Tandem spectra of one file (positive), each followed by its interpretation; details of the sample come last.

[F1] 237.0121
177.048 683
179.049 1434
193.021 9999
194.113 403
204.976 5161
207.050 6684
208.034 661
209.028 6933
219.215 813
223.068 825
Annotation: Reads as inorganic or metal-containing ion. This scan alone may not settle the call. Estimated probability 0.69. RT = 722 s

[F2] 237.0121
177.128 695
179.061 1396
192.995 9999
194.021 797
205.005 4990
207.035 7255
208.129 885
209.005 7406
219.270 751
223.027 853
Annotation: Reads as inorganic or metal-containing ion. This scan alone may not settle the call. Estimated probability 0.78. RT = 722 s

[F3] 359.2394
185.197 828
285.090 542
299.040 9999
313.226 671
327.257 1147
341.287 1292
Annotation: Reads as siloxane background ion. This scan alone may not settle the call. Estimated probability 0.93. RT = 717 s

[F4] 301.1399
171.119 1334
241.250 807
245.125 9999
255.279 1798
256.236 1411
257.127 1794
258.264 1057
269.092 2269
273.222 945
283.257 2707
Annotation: The ion is C16H22NaO4+. Another ion of the same compound would help confirm this. Much of the strong signal is not assigned to this ion. RT = 719 s

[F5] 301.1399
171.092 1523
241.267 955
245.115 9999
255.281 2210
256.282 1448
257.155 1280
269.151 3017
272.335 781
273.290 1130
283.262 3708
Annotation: Best ion formula, uncertain: C16H22NaO4+. Another ion of the same compound would help confirm this. RT = 716 s

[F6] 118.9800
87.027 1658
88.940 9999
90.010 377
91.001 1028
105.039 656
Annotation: Reads as inorganic or metal-containing ion. This scan alone may not settle the call. Estimated probability 0.78. RT = 758 s

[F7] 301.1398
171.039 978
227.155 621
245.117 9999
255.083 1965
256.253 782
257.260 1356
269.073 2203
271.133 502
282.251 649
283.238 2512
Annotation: Best ion formula, uncertain: C16H22NaO4+. Another ion of the same compound would help confirm this. Estimated probability 0.70. RT = 715 s

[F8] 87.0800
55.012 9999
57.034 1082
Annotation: Best ion formula, uncertain: C5H11O+. This scan alone may not settle the call. Much of the strong signal is not assigned to this ion. RT = 725 s

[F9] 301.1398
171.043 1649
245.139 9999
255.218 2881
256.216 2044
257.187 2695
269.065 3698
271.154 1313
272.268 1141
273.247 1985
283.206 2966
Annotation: Best ion formula, uncertain: C16H22NaO4+. Another ion of the same compound would help confirm this. Much of the strong signal is not assigned to this ion. RT = 721 s

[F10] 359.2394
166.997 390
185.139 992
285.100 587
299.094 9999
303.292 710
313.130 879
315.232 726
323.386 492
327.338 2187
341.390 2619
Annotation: Reads as siloxane background ion. This scan alone may not settle the call. Estimated probability 0.93. RT = 714 s

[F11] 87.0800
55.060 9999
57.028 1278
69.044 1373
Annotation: The ion is C5H11O+. This scan alone may not settle the call. Much of the strong signal is not assigned to this ion. RT = 722 s

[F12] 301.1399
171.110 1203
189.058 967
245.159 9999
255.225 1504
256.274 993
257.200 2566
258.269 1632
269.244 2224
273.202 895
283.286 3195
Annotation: Best ion formula, uncertain: C16H22NaO4+. Another ion of the same compound would help confirm this. Much of the strong signal is not assigned to this ion. RT = 715 s

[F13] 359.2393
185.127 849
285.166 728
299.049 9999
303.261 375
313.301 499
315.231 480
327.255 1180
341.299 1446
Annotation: Reads as siloxane background ion. This scan alone may not settle the call. Estimated probability 0.93. RT = 718 s

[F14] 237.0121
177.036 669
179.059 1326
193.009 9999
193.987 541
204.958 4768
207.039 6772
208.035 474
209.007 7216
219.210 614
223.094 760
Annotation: Reads as inorganic or metal-containing ion. This scan alone may not settle the call. Estimated probability 0.77. RT = 723 s

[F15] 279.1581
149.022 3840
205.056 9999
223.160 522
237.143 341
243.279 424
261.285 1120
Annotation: The ion is C16H23O4+. This scan alone may not settle the call. Much of the strong signal is not assigned to this ion. RT = 720 s

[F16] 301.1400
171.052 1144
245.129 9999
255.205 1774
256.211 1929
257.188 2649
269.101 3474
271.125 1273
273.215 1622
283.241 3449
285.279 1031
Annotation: The ion is C16H22NaO4+. Another ion of the same compound would help confirm this. Much of the strong signal is not assigned to this ion. RT = 720 s

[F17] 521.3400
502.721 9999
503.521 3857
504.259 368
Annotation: Best ion formula, uncertain: C26H51NO7P+. The selected precursor is its M+1 isotope peak. RT = 737 s

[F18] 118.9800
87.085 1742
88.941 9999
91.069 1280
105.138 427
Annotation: Reads as inorganic or metal-containing ion. This scan alone may not settle the call. Estimated probability 0.78. RT = 721 s

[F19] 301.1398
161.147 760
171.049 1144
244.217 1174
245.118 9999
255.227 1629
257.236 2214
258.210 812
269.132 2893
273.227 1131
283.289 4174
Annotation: Best ion formula, uncertain: C16H22NaO4+. Another ion of the same compound would help confirm this. Much of the strong signal is not assigned to this ion. RT = 722 s

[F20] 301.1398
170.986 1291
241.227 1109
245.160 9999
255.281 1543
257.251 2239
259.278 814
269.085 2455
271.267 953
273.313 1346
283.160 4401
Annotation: The ion is C16H22NaO4+. Another ion of the same compound would help confirm this. Much of the strong signal is not assigned to this ion. RT = 718 s

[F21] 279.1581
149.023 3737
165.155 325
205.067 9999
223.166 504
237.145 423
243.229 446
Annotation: Best ion formula, uncertain: C16H23O4+. This scan alone may not settle the call. Much of the strong signal is not assigned to this ion. RT = 721 s

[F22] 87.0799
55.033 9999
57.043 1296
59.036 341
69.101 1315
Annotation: The ion is C5H11O+. This scan alone may not settle the call. Much of the strong signal is not assigned to this ion. RT = 724 s

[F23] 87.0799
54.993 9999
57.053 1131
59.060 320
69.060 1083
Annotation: Best ion formula, uncertain: C5H11O+. This scan alone may not settle the call. Much of the strong signal is not assigned to this ion. RT = 735 s

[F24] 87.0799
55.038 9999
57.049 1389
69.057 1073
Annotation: The ion is C5H11O+. This scan alone may not settle the call. Much of the strong signal is not assigned to this ion. RT = 733 s

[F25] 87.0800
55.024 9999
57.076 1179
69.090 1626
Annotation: Best ion formula, uncertain: C5H11O+. This scan alone may not settle the call. Much of the strong signal is not assigned to this ion. RT = 717 s

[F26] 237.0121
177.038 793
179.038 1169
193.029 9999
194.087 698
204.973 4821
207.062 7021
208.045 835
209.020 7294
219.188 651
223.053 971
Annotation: Reads as inorganic or metal-containing ion. This scan alone may not settle the call. Estimated probability 0.77. RT = 724 s

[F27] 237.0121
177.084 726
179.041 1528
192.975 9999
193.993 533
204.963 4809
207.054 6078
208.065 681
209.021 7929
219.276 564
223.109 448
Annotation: Reads as inorganic or metal-containing ion. This scan alone may not settle the call. Estimated probability 0.78. RT = 725 s

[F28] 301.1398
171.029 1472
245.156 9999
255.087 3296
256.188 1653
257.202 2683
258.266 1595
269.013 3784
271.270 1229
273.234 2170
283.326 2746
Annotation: Best ion formula, uncertain: C16H22NaO4+. Another ion of the same compound would help confirm this. Much of the strong signal is not assigned to this ion. RT = 723 s

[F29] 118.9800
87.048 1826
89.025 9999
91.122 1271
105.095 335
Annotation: Reads as inorganic or metal-containing ion. This scan alone may not settle the call. Estimated probability 0.78. RT = 715 s

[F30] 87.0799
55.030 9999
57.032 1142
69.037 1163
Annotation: Best ion formula, uncertain: C5H11O+. This scan alone may not settle the call. Much of the strong signal is not assigned to this ion. RT = 736 s

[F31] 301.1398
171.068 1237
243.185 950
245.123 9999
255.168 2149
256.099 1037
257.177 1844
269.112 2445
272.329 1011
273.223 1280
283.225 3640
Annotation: The ion is C16H22NaO4+. Another ion of the same compound would help confirm this. Much of the strong signal is not assigned to this ion. RT = 717 s

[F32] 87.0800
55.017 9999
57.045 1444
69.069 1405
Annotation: Best ion formula, uncertain: C5H11O+. This scan alone may not settle the call. Much of the strong signal is not assigned to this ion. RT = 721 s

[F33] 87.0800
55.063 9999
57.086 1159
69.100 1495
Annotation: The ion is C5H11O+. This scan alone may not settle the call. Much of the strong signal is not assigned to this ion. RT = 718 s

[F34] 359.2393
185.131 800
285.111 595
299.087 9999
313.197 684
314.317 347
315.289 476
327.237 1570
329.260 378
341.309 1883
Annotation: Reads as siloxane background ion. This scan alone may not settle the call. Estimated probability 0.93. RT = 715 s

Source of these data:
Species: Homo sapiens
Acquired on: LTQ Orbitrap Velos (Thermo Scientific)
Study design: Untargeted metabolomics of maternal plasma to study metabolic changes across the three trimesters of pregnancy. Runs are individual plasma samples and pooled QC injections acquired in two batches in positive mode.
Material: maternal plasma
Title: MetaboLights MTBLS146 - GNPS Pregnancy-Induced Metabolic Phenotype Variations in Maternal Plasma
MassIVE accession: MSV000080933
